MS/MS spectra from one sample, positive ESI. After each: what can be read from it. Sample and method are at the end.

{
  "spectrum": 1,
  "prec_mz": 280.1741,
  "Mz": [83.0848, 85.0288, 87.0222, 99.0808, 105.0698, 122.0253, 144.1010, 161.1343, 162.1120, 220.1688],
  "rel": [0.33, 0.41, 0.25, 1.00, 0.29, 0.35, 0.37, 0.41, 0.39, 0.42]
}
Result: Small ions: 83.0848 C6H11+. Formula candidates: C12H26NO6+ 0.31. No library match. Eluted at 3.8 min.

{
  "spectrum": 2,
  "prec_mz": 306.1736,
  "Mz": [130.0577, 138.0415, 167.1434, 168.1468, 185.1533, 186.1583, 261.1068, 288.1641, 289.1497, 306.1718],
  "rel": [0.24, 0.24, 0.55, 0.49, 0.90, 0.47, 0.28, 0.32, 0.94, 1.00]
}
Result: Precursor loses NH3 to 289.1497, H2O to 288.1641. No confident formula. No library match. Eluted at 3.8 min.

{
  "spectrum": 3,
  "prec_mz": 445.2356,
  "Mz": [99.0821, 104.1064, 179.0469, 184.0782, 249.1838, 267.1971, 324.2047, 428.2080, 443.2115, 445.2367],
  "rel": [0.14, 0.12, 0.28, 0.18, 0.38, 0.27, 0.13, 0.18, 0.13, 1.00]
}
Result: Precursor loses NH3 to 428.2080. Ion C21H37N2O6S+, likely [M+H]+ of C21H36N2O6S; structure open. A better scan would help confirm this. Eluted at 3.8 min.

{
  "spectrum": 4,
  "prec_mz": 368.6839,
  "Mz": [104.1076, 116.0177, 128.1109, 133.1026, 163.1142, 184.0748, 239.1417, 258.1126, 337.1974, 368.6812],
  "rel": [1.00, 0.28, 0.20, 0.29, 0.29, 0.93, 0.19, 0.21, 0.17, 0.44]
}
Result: Small ions: 104.1076 C5H14NO+. No confident formula. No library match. Eluted at 3.9 min.

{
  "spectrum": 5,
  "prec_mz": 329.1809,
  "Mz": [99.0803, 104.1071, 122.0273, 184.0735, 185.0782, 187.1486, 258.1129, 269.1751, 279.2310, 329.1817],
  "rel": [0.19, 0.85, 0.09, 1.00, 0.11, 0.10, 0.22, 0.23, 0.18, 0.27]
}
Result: Small ions: 104.1071 C5H14NO+. No confident formula. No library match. Eluted at 3.9 min.

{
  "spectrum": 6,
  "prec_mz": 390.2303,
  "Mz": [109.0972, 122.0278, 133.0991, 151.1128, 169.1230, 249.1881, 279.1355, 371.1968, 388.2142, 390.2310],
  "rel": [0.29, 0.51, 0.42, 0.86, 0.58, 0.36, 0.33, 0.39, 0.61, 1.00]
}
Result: Ion C19H36NO5S+, likely [M+H]+ of C19H35NO5S; structure open. A better scan would help confirm this. Eluted at 3.9 min.

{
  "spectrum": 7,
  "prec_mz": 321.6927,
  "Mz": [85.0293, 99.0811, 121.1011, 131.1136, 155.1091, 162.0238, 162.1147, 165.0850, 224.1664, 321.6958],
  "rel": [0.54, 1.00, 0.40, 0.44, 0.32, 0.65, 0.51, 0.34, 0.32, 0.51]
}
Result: Small ions: 85.0293 C4H5O2+. No confident formula. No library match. Eluted at 3.9 min.

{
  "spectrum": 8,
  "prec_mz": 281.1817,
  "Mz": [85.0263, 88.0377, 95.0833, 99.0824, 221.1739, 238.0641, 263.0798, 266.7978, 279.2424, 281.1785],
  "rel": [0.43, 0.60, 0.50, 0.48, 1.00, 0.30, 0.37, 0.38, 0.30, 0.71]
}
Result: Small ions: 88.0377 C3H6NO2+. No confident formula. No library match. Eluted at 3.9 min.

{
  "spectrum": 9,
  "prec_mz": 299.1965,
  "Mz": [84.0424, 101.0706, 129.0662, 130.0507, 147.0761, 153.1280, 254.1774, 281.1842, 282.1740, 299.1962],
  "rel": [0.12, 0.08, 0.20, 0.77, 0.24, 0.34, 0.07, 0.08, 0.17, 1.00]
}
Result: Precursor loses H2O to 281.1842. Ion C15H27N2O4+, likely [M+H]+ of C15H26N2O4; structure open. Class: Carboxylic acids and derivatives. Eluted at 3.9 min.

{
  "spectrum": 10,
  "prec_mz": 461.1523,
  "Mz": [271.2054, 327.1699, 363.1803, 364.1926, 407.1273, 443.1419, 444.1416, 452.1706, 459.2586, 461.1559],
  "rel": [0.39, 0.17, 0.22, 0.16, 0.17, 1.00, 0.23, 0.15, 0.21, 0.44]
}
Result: Precursor loses H2O to 443.1419. No confident formula. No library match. Eluted at 3.9 min.

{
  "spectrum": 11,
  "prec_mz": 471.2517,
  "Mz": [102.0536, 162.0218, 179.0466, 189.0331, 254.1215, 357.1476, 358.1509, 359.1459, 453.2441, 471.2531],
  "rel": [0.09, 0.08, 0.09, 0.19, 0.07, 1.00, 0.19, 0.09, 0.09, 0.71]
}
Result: Small ions: 102.0536 C4H8NO2+. Formula candidates: C19H39N2O11+ 0.12. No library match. Eluted at 4.0 min.

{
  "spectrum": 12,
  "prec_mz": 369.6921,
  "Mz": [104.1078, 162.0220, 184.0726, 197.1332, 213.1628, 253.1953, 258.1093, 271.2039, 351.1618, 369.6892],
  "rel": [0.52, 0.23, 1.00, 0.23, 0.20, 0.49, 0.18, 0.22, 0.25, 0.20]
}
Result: Small ions: 104.1078 C5H14NO+. No confident formula. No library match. Eluted at 4.0 min.

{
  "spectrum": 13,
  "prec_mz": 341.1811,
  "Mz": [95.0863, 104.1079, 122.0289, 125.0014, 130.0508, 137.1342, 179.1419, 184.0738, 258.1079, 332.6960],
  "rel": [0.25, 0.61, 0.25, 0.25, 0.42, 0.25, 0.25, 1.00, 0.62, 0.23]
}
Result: Small ions: 137.1342 C10H17+, 104.1079 C5H14NO+, 95.0863 C7H11+. No confident formula. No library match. Eluted at 4.0 min.

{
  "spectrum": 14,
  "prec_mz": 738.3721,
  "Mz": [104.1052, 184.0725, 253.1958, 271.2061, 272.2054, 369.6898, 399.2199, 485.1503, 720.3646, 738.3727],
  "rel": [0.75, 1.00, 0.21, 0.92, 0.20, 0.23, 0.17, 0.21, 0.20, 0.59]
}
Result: Precursor loses H2O to 720.3646. Small ions: 104.1052 C5H14NO+. Formula candidates: C34H60NO14S+ 0.11. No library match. Eluted at 4.0 min.

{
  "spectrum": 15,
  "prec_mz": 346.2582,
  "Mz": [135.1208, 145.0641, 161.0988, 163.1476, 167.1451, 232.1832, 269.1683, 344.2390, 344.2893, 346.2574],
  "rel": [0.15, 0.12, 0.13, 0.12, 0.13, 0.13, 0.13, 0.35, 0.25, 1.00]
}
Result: Small ions: 167.1451 C11H19O+. No confident formula. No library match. Eluted at 4.0 min.

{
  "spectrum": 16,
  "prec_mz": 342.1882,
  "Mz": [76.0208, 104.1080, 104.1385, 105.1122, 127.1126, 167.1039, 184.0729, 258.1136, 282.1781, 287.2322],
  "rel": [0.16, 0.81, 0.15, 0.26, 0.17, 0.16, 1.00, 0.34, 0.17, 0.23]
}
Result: Small ions: 104.1080 C5H14NO+. No confident formula. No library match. Eluted at 4.0 min.

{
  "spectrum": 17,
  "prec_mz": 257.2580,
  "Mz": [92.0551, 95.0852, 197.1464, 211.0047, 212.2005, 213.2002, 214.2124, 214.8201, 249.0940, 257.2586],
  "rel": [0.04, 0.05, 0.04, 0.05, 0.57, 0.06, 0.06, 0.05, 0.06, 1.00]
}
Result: Precursor loses C2H7N to 212.2005. Tentative composition C15H33N2O+. A better scan would help confirm this. Eluted at 4.1 min.

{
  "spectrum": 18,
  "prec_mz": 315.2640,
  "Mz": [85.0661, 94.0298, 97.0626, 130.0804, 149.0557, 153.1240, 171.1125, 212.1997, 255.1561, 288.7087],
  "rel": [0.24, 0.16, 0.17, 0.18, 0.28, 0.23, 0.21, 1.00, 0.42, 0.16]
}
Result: The ion is C17H35N2O3+. A better scan would help confirm this. Eluted at 4.1 min.

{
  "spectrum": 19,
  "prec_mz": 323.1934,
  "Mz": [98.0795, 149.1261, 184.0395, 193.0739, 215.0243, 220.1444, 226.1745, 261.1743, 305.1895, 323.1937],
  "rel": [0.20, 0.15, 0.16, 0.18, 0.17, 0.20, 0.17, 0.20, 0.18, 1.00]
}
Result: Tentative composition C15H28N2NaO4+. This ion alone may not settle the call. Eluted at 4.1 min.

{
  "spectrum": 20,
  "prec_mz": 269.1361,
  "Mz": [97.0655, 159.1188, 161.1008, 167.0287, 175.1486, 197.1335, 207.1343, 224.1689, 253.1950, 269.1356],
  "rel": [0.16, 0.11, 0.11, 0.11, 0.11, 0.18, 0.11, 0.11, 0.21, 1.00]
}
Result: No confident formula. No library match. Eluted at 4.1 min.

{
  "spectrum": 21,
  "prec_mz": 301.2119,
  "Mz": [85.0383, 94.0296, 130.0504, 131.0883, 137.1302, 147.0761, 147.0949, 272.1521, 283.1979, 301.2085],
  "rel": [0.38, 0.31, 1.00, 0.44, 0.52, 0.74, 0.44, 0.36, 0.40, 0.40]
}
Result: Tentative composition C15H29N2O4+. Eluted at 4.1 min.

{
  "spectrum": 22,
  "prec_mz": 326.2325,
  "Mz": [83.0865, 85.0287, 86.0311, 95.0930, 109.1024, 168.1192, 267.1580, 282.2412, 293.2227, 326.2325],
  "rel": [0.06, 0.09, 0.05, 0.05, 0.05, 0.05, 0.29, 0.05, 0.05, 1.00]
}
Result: Precursor loses CO2 to 282.2412, C3H9N to 267.1580. Tentative composition C18H32NO4+. Eluted at 4.2 min.

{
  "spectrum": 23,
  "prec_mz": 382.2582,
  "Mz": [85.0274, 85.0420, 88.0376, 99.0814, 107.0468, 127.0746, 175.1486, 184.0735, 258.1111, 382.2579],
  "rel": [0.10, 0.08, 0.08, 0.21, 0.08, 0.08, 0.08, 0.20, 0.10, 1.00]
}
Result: Small ions: 88.0376 C3H6NO2+. No confident formula. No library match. Eluted at 4.2 min.

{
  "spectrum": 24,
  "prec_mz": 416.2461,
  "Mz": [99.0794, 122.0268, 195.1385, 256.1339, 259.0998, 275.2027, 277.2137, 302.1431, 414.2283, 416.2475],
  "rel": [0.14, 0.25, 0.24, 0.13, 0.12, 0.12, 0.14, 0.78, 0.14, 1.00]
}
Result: Ion C21H38NO5S+, likely [M+H]+ of C21H37NO5S; structure open. A better scan would help confirm this. Eluted at 4.2 min.

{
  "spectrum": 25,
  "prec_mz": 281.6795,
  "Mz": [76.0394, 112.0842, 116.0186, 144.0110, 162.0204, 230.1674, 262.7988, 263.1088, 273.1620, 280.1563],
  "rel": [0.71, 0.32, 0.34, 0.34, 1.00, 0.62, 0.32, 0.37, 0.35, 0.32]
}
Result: Small ions: 76.0394 C2H6NO2+. No confident formula. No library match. Eluted at 4.2 min.

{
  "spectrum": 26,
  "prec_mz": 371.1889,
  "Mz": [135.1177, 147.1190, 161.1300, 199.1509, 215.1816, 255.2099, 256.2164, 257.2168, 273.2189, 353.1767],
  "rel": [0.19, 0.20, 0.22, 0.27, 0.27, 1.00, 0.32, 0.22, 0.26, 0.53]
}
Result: Precursor loses H2O to 353.1767. The ion is C19H31O5S+. Eluted at 4.2 min.

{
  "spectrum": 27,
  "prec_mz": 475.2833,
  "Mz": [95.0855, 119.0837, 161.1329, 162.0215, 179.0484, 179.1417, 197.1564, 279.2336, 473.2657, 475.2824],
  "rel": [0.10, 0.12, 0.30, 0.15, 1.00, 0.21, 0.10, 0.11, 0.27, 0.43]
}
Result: Ion C23H43N2O6S+, likely [M+H]+ of C23H42N2O6S; structure open. Class: Carboxylic acids and derivatives. Eluted at 4.2 min.

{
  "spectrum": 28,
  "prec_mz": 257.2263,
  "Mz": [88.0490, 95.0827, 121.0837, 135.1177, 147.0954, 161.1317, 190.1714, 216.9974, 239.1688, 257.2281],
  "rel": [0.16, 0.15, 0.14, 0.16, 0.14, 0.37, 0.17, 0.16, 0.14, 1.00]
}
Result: Tentative composition C19H29+. A better scan would help confirm this. Eluted at 4.2 min.

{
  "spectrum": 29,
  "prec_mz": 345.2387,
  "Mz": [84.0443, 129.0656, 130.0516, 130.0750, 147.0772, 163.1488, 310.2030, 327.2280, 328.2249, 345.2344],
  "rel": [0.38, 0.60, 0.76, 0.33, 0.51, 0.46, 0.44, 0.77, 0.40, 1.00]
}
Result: Precursor loses H2O to 327.2280, H2O + NH3 to 310.2030. Ion C17H33N2O5+, likely [M+H]+ of C17H32N2O5; structure open. Class: Carboxylic acids and derivatives. Eluted at 4.2 min.

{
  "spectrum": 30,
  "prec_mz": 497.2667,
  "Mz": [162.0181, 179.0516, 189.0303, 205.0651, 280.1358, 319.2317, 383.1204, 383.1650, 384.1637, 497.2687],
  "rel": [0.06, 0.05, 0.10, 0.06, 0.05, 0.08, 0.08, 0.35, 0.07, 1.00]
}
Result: [M+H]+ of C25H40N2O6S; a weak lead is LTD4, CCCCCC=CCC=CC=CC=CC(SCC(N)C(=O)NCC(=O)O)C(O)CCCC(=O)O or something close to it. A better scan would help confirm this. Eluted at 4.3 min.
Possible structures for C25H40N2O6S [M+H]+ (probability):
- 0.50 LTD4, CCCCCC=CCC=CC=CC=CC(SCC(N)C(=O)NCC(=O)O)C(O)CCCC(=O)O
- 0.06 14,15-LTD4 (LMFA03020032), CCCCCC(O)C(C=CC=CC=CCC=CCCCC(=O)O)SCC(N)C(=O)NCC(=O)O
- 0.44 not listed

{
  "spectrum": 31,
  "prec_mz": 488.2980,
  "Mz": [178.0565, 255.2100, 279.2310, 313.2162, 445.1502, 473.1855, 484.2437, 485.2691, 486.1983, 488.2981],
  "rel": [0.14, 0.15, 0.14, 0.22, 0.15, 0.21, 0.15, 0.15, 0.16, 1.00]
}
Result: The ion is C26H43NNaO6+. This ion alone may not settle the call. Eluted at 4.3 min.

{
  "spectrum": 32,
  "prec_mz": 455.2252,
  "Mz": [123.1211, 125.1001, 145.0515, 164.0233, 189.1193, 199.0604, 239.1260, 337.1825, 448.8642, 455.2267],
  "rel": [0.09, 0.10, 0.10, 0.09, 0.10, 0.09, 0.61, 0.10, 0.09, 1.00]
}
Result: Tentative composition C21H36NaO9+. Eluted at 4.3 min.

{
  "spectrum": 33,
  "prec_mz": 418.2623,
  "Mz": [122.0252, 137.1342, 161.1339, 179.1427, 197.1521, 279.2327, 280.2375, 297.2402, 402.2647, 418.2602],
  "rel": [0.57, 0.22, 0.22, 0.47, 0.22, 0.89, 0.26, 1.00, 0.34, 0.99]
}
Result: Ion C21H40NO5S+, likely [M+H]+ of C21H39NO5S; structure open. A better scan would help confirm this. Eluted at 4.3 min.

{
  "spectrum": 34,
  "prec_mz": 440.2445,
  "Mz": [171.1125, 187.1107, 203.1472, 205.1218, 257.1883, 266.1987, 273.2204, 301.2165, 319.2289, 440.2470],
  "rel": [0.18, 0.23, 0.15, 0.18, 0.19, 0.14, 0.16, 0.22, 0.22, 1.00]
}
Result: Ion C21H39NNaO5S+, likely [M+Na]+ of C21H39NO5S; structure open. This ion alone may not settle the call. Eluted at 4.3 min.

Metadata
Species: Homo sapiens
Acquired on: maXis
Clinical group: healthy
Time: Week 7
Method: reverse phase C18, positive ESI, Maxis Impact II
Material: skin swab, armpit
Dataset: Lululemon clothes study
Tags: clothes, beauty
